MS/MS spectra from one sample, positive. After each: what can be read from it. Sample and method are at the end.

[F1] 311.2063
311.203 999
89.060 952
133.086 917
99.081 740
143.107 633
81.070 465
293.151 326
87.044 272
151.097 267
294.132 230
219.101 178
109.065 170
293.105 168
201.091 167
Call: Fragments with one fitting formula: 151.097 C6H15O4+, 133.086 C6H13O3+, 109.065 C7H9O+, 99.081 C6H11O+, 89.060 C4H9O2+, 87.044 C4H7O2+, 81.070 C6H9+. Ranked ion formulas (unconfirmed): C14H31O7+ (60% of fragment height). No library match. tR 4.1 min.

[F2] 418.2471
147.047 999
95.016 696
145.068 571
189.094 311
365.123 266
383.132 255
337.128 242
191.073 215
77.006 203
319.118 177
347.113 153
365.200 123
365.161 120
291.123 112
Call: No confident formula. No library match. tR 4.2 min.

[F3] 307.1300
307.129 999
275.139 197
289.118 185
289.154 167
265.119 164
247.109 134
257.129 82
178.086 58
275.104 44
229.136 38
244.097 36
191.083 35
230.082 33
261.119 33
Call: Ion formula probably C15H19N2O5+. tR 4.2 min.
Assigned peaks: 307.129 precursor | 289.118 C15H17N2O4+ loss of H2O | 275.104 C14H15N2O4+ loss of CH4O | 265.119 C13H17N2O4+ loss of C2H2O | 244.097 C14H14NO3+ loss of CH5NO2 | 230.082 C13H12NO3+ loss of C2H7NO2 | 178.086 C10H12NO2+

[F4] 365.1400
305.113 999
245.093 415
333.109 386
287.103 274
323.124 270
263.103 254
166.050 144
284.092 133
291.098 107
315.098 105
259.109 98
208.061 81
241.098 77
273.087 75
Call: Likely metal adduct ion. tR 4.2 min.

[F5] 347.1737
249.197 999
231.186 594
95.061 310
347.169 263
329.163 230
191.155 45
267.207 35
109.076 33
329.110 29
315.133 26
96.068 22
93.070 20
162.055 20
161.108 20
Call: Precursor loses H2O to 329.163, H3PO4 to 249.197. Fragments with one fitting formula: 95.061 C5H7N2+. Ranked ion formulas (unconfirmed): C16H28ClN2O4+ (86% of fragment height). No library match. tR 4.2 min.

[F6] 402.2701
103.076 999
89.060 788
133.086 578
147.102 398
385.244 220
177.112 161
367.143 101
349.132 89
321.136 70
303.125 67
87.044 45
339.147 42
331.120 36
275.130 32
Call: Tentatively COCCOCCOCCOCCOCCOCCOCCOCCO or a related isomer (C17H36O9, [M+NH4]+). tR 4.2 min.
Chance of each structure for C17H36O9 [M+NH4]+: COCCOCCOCCOCCOCCOCCOCCOCCO, p=35% | not listed, p=65%
Assigned peaks: 385.244 C17H37O9+ loss of NH3 | 177.112 C8H17O4+ | 147.102 C7H15O3+ | 133.086 C6H13O3+ | 103.076 C5H11O2+ | 89.060 C4H9O2+ | 87.044 C4H7O2+

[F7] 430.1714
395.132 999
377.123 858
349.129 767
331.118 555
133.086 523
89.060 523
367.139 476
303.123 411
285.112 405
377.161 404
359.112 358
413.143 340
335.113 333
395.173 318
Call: Ion C19H28NO10+, likely [M+NH4]+ of C19H24O10; structure open. tR 4.2 min.
Assigned peaks: 377.123 C19H21O8+ loss of 2 H2O + NH3 | 367.139 C18H23O8+ loss of CH5NO2 | 349.129 C18H21O7+ loss of CH7NO3 | 335.113 C17H19O7+ loss of C2H9NO3 | 331.118 C18H19O6+ loss of CH9NO4 | 303.123 C17H19O5+ | 285.112 C17H17O4+ | 133.086 C6H13O3+ | 89.060 C4H9O2+

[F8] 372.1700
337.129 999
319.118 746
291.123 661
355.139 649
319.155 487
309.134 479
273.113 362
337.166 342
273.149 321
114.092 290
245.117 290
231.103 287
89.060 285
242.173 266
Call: Probably not a sample metabolite as such: calcium adduct ion, CaC16H30NO6+. A better scan would help confirm this. tR 4.3 min.

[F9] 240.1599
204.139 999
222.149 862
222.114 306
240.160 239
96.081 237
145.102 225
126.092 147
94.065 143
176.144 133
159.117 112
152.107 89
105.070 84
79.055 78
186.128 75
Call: Ion C13H22NO3+, likely [M+H]+ of C13H21NO3; structure open. tR 4.3 min.
Assigned peaks: 240.160 precursor | 222.149 C13H20NO2+ loss of H2O | 204.139 C13H18NO+ loss of 2 H2O | 186.128 C13H16N+ loss of 3 H2O | 176.144 C12H18N+ loss of CH2O2 + H2O | 159.117 C12H15+ loss of CH7NO3 | 152.107 C9H14NO+ loss of C4H8O2 | 145.102 C11H13+ loss of C2H9NO3 | 126.092 C7H12NO+ | 105.070 C8H9+ | 96.081 C6H10N+ | 94.065 C6H8N+ | 79.055 C6H7+

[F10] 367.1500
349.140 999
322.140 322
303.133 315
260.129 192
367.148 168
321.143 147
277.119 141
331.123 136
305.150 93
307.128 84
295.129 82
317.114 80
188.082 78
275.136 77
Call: Ion C17H23N2O7+, likely [M+H]+ of C17H22N2O7; structure open. A better scan would help confirm this. tR 4.3 min.
Assigned peaks: 367.148 precursor | 349.140 C17H21N2O6+ loss of H2O | 317.114 C16H17N2O5+ loss of CH6O2 | 305.150 C16H21N2O4+ loss of CH2O3 | 295.129 C14H19N2O5+ loss of C3H4O2 | 277.119 C14H17N2O4+ loss of C3H6O3 | 260.129 C15H18NO3+

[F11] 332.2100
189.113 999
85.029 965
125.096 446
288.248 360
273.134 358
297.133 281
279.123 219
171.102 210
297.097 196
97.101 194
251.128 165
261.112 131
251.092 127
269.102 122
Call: Fragments with one fitting formula: 125.096 C8H13O+, 97.101 C7H13+, 85.029 C4H5O2+. No confident formula. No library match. tR 4.3 min.

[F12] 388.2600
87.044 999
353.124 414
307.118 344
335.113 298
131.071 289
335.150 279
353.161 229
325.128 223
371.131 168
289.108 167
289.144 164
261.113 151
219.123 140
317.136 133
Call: Fragments with one fitting formula: 131.071 C6H11O3+, 87.044 C4H7O2+. No confident formula. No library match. tR 4.3 min.

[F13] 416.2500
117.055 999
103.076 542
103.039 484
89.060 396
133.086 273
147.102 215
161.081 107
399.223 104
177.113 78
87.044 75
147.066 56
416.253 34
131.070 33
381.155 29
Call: Tentatively COC(=O)COCCOCCOCCOCCOCCOCCOCCO or a related isomer (C17H34O10, [M+NH4]+). tR 4.3 min.
Chance of each structure for C17H34O10 [M+NH4]+: COC(=O)COCCOCCOCCOCCOCCOCCOCCO, p=34% | not listed, p=66%
Assigned peaks: 416.253 precursor | 399.223 C17H35O10+ loss of NH3 | 177.113 C8H17O4+ | 161.081 C7H13O4+ | 147.102 C7H15O3+ | 147.066 C6H11O4+ | 133.086 C6H13O3+ | 117.055 C5H9O3+ | 103.076 C5H11O2+ | 103.039 C4H7O3+ | 89.060 C4H9O2+ | 87.044 C4H7O2+

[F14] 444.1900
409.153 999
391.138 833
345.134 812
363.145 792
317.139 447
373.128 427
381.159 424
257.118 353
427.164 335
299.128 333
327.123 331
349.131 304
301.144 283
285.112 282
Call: Precursor loses NH3 to 427.164, H2O + NH3 to 409.153. No confident formula. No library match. tR 4.3 min.

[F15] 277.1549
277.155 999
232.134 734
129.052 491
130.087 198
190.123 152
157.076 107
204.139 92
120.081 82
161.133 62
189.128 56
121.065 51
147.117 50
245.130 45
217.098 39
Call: Ion C15H21N2O3+, likely [M+H]+ of C15H20N2O3; structure open. tR 4.4 min.
Assigned peaks: 277.155 precursor | 245.130 C14H17N2O2+ loss of CH4O | 232.134 C14H18NO2+ loss of CH3NO | 217.098 C12H13N2O2+ loss of C3H8O | 204.139 C13H18NO+ loss of C2H3NO2 | 190.123 C12H16NO+ loss of C3H5NO2 | 189.128 C13H17O+ loss of C2H4N2O2 | 161.133 C12H17+ | 157.076 C10H9N2+ | 147.117 C11H15+ | 130.087 C6H12NO2+ | 121.065 C8H9O+ | 120.081 C8H10N+

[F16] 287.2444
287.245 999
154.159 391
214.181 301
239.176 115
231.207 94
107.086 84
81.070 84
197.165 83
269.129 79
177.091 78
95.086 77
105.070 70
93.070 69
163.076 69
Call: Fragments with one fitting formula: 154.159 C10H20N+, 107.086 C8H11+, 95.086 C7H11+, 93.070 C7H9+, 81.070 C6H9+. Ranked ion formulas (unconfirmed): C14H31N4O2+ (81% of fragment height). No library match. tR 4.4 min.

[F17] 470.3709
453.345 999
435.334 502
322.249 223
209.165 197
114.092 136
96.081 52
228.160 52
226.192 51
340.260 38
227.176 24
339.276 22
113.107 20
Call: [M+NH4]+ of C24H44N4O4; best candidate, uncertain: O=C1CCCCCNC(=O)CCCCCNC(=O)CCCCCNC(=O)CCCCCN1. Likely class: Lactams. tR 4.4 min.
Chance of each structure for C24H44N4O4 [M+NH4]+: O=C1CCCCCNC(=O)CCCCCNC(=O)CCCCCNC(=O)CCCCCN1, p=63% | not listed, p=37%
Assigned peaks: 453.345 C24H45N4O4+ loss of NH3 | 435.334 C24H43N4O3+ loss of H2O + NH3 | 322.249 C18H32N3O2+ | 228.160 C12H22NO3+ | 226.192 C12H24N3O+ | 209.165 C12H21N2O+ | 114.092 C6H12NO+ | 96.081 C6H10N+

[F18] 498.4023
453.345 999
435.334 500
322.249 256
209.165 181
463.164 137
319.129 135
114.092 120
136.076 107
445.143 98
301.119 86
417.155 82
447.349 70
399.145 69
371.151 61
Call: Precursor loses C2H7N to 453.345. Fragments with one fitting formula: 136.076 C8H10NO+, 114.092 C6H12NO+. No confident formula. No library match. tR 4.4 min.

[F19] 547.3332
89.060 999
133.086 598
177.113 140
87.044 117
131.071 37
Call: [M+H]+ of C24H50O13, probably dodecaethylene glycol, OCCOCCOCCOCCOCCOCCOCCOCCOCCOCCOCCOCCO. Likely class: Organooxygen compounds. tR 4.4 min.
Chance of each structure for C24H50O13 [M+H]+: dodecaethylene glycol, OCCOCCOCCOCCOCCOCCOCCOCCOCCOCCOCCOCCO, p=84% | not listed, p=16%
Assigned peaks: 177.113 C8H17O4+ | 133.086 C6H13O3+ | 89.060 C4H9O2+ | 87.044 C4H7O2+

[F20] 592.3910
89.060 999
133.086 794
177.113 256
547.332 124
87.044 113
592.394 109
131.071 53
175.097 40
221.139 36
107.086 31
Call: Ion C26H58NO13+, likely [M+NH4]+ of C26H54O13; structure open. Likely class: Organooxygen compounds. tR 4.4 min.
Chance of each structure for C26H54O13 [M+NH4]+: CCOCCOCCOCCOCCOCCOCCOCCOCCOCCOCCOCCOCCO, p=43% | OCCOCCOCCOCCOCCOCCCCOCCOCCOCCOCCOCCOCCO, p=5% | not listed, p=52%
Assigned peaks: 592.394 precursor | 547.332 C24H51O13+ loss of C2H7N | 177.113 C8H17O4+ | 133.086 C6H13O3+ | 131.071 C6H11O3+ | 89.060 C4H9O2+ | 87.044 C4H7O2+

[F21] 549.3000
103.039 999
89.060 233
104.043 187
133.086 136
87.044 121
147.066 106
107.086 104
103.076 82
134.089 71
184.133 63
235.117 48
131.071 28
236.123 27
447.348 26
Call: Ranked ion formulas (unconfirmed): C29H45N2O6S+ (74% of fragment height). Under C29H45N2O6S+: fragment formulas: 235.117 C10H19O6+, 184.133 C10H18NO2+, 147.066 C6H11O4+, 107.086 C8H11+, 103.076 C5H11O2+, 103.039 C4H7O3+, 87.044 C4H7O2+. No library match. tR 4.5 min.

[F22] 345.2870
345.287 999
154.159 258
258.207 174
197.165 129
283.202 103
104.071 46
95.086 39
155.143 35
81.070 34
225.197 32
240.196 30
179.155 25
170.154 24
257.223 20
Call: Fragments with one fitting formula: 170.154 C10H20NO+, 155.143 C10H19O+, 154.159 C10H20N+, 104.071 C4H10NO2+, 95.086 C7H11+, 81.070 C6H9+. Ranked ion formulas (unconfirmed): C17H37N4O3+ (86% of fragment height). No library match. tR 4.5 min.

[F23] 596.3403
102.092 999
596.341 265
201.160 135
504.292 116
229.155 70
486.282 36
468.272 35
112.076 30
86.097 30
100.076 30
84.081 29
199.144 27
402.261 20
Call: Fragments with one fitting formula: 102.092 C5H12NO+. Ranked ion formulas (unconfirmed): C26H50N3O12+ (100% of fragment height). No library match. tR 4.5 min.

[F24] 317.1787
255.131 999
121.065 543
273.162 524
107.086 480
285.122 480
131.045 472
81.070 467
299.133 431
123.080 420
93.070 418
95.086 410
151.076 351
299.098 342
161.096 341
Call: Fragments with one fitting formula: 123.080 C8H11O+, 107.086 C8H11+, 95.086 C7H11+, 93.070 C7H9+, 81.070 C6H9+. No confident formula. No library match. tR 4.5 min.

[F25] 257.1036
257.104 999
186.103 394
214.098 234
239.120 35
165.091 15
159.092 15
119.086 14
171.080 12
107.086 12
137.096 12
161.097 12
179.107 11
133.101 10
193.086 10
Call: [M+H]+ of C13H12N4O2, probably Lumiflavin, Cc1cc2nc3c(O)nc(=O)nc-3n(C)c2cc1C. Likely class: Pteridines and derivatives. tR 4.5 min.
Chance of each structure for C13H12N4O2 [M+H]+: Lumiflavin, Cc1cc2nc3c(O)nc(=O)nc-3n(C)c2cc1C, p=79% | not listed, p=21%
Assigned peaks: 257.104 precursor | 214.098 C12H12N3O+ loss of HNCO | 186.103 C11H12N3+ loss of C2HNO2

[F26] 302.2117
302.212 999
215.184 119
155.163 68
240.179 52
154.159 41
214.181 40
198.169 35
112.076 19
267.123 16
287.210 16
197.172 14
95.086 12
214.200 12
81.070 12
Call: Ion formula probably C19H28NO2+. Another ion of the same compound would help confirm this. tR 4.5 min.

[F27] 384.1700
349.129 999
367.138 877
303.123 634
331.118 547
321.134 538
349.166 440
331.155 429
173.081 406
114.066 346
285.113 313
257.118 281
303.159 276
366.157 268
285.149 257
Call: Likely metal adduct ion. tR 4.5 min.

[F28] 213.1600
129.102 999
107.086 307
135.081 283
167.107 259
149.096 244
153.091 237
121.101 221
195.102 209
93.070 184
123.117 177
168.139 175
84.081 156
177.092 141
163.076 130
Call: Ion C11H21N2O2+, likely [M+H]+ of C11H20N2O2; structure open. tR 4.5 min.
Assigned peaks: 168.139 C10H18NO+ loss of CH3NO | 167.107 C10H15O2+ loss of CH6N2 | 153.091 C9H13O2+ loss of C2H8N2 | 149.096 C10H13O+ loss of CH8N2O | 135.081 C9H11O+ loss of C2H10N2O | 129.102 C6H13N2O+ loss of C5H8O | 123.117 C9H15+ loss of C2H6N2O2 | 121.101 C9H13+ loss of C2H8N2O2 | 107.086 C8H11+ | 93.070 C7H9+ | 84.081 C5H10N+

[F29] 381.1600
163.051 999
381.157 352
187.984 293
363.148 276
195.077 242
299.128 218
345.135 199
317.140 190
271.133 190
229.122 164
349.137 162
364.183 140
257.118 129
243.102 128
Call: Probably not a sample metabolite as such: calcium adduct ion, CaC13H31N3O5S+. A better scan would help confirm this. tR 4.5 min.

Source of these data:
Source given for the study: environmental samples
Mass spectrometer: Q Exactive
Setting: coral reef, Moorea
Extract: solid-phase extraction (PPL)
Material: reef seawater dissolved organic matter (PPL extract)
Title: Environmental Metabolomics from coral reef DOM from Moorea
